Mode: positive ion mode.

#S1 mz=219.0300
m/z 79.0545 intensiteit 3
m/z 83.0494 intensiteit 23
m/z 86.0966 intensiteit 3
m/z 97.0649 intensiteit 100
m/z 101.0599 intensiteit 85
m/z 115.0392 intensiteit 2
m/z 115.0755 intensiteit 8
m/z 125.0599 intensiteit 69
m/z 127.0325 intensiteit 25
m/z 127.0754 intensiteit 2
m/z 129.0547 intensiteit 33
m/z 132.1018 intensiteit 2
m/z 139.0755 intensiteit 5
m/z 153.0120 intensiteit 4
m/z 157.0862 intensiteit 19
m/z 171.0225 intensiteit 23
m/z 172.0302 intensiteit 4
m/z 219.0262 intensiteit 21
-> Not annotated. It comes off at 101 s.

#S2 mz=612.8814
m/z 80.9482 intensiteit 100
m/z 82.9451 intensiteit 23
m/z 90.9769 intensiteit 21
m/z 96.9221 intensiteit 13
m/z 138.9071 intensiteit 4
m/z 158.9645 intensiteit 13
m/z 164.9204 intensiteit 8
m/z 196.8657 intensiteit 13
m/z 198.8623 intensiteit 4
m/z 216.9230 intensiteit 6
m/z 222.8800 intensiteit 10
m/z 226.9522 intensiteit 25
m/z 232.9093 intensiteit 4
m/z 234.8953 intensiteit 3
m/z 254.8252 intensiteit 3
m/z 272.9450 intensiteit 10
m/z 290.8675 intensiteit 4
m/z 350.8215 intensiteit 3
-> Likely inorganic or metal-containing ion. It comes off at 35 s.

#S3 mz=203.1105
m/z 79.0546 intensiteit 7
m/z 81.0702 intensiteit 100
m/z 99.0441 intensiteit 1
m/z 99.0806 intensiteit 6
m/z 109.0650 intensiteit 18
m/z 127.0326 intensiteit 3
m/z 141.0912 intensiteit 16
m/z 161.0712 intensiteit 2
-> Tentative composition C10H19O2S+. The call may need more than this one scan. It comes off at 152 s.
Peak formulas, by exact mass: 79.0546 C6H7+; 81.0702 C6H9+; 99.0806 C6H11O+; 109.0650 C7H9O+ (C3H10OS lost); 141.0912 C8H13O2+ (C2H6S lost)

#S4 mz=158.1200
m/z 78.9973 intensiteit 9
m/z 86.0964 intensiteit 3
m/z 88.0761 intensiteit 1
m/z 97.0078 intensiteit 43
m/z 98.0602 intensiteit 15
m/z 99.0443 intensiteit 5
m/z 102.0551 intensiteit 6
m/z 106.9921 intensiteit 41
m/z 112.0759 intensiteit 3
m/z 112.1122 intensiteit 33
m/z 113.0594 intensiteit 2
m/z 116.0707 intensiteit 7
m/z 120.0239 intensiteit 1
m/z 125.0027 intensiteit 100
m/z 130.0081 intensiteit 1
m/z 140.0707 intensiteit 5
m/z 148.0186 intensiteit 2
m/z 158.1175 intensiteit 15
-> No confident match or formula. It comes off at 71 s.

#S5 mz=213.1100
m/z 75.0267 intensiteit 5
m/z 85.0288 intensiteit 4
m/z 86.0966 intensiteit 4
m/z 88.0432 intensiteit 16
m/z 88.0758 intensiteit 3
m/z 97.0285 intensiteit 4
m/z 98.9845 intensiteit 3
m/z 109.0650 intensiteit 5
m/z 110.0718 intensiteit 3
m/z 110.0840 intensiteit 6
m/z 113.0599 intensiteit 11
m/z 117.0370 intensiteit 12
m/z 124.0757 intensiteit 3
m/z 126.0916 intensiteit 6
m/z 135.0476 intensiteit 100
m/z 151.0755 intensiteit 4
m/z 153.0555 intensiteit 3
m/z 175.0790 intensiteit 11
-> Unassigned. It comes off at 39 s.

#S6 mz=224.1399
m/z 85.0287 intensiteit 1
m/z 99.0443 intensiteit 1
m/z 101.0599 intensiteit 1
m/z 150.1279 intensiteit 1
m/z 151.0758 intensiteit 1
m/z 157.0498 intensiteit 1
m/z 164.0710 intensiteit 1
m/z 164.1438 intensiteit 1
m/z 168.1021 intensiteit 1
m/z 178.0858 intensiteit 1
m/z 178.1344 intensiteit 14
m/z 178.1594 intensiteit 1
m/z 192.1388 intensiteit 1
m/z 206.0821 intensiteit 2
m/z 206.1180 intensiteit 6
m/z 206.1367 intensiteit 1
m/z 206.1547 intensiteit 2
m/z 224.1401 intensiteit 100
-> Tentative composition C11H18N3O2+. Another ion of the same compound would help confirm this. It comes off at 152 s.
Peak formulas, by exact mass: 85.0287 C4H5O2+; 99.0443 C5H7O2+; 101.0599 C5H9O2+; 150.1279 C10H16N+ (CH2N2O2 lost); 151.0758 C9H11O2+ (C2H7N3 lost); 164.0710 C9H10NO2+ (C2H8N2 lost); 168.1021 C9H14NO2+ (C2H4N2 lost); 178.0858 C10H12NO2+ (CH6N2 lost); 178.1344 C10H16N3+ (CH2O2 lost); 224.1401 precursor

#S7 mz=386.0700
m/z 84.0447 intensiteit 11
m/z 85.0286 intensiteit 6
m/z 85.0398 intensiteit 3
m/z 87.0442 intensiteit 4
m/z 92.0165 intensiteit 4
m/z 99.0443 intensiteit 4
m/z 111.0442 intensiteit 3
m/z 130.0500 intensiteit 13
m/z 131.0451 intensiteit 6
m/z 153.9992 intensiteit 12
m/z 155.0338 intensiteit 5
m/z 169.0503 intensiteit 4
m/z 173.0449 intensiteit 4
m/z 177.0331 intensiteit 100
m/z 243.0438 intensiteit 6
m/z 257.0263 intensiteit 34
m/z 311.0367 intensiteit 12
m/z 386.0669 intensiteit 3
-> Losses from the precursor: C5H7NO3 to 257.0263. Small ions: 130.0500 C5H8NO3+, 85.0286 C4H5O2+, 84.0447 C4H6NO+. It comes off at 57 s.

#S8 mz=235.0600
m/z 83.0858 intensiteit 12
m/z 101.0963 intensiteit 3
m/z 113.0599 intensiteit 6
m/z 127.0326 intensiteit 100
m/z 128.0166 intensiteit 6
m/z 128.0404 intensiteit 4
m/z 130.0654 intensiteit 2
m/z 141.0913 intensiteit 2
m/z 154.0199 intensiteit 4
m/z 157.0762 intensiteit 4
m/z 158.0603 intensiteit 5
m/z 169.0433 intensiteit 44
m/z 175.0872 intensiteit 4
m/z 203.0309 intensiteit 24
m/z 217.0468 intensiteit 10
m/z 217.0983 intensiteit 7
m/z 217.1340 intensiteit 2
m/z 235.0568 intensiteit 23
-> Small ions: 113.0599 C6H9O2+. It comes off at 150 s.

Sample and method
Source given for the study: environmental samples
Acquired on: Q Exactive
Extract: solid-phase extraction (PPL)
Material: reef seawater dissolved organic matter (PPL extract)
Setting: coral reef, Moorea
Title: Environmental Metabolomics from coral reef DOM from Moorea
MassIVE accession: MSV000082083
